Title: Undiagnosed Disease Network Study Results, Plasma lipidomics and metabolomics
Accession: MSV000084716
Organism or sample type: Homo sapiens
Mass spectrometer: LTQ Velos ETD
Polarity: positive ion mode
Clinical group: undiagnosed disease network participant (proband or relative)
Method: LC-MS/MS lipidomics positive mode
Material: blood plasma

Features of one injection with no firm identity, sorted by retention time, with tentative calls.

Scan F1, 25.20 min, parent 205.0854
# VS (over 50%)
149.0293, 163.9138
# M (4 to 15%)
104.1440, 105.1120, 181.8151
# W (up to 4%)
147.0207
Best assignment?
Tentative composition C12H13O3+. Some main peaks are unassigned, so the spectrum may be mixed.

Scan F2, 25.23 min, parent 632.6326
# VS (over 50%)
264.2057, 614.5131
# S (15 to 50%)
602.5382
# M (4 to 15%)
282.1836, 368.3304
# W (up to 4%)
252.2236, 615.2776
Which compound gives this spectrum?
Tentative composition C42H82NO2+. This scan alone may not settle the call. Some main peaks are unassigned, so the spectrum may be mixed.

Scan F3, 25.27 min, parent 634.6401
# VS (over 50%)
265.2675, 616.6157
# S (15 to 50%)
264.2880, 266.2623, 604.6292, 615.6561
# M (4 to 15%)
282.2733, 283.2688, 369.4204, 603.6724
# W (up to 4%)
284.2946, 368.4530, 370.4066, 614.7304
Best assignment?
Tentative composition C42H82NO2+. The selected precursor is its M+2 isotope peak.

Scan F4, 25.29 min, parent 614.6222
# VS (over 50%)
264.2686 [C18H34N+]
# S (15 to 50%)
614.6235 [precursor]
What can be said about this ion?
A weak lead: Cer 42:1;O2, C42H83NO3, [M+H-2H2O]+. Estimated probability 0.59.

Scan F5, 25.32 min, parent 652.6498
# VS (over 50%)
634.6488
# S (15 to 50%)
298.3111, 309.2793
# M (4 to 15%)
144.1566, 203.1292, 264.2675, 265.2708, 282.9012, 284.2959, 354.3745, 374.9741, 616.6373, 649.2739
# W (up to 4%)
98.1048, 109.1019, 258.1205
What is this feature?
Tentative composition C42H84NO3+. The selected precursor is its M+2 isotope peak.

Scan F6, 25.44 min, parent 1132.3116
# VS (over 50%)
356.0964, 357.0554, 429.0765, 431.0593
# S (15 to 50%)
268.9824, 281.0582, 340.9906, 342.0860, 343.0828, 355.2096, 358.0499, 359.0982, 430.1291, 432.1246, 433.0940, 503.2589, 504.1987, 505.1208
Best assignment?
Reads as siloxane background ion. This scan alone may not settle the call. Estimated probability 0.93.

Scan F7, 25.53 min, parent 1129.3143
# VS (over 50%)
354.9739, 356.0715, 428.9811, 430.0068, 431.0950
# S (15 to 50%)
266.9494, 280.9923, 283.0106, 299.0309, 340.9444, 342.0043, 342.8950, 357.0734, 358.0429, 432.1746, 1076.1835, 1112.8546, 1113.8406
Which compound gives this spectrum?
Reads as siloxane background ion. This scan alone may not settle the call. Estimated probability 0.93.

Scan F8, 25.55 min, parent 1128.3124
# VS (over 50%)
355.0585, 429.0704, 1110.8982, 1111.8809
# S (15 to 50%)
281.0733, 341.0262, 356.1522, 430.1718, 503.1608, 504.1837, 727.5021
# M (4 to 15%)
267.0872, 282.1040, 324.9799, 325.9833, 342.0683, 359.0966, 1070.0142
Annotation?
Reads as siloxane background ion. This scan alone may not settle the call. Estimated probability 0.93.
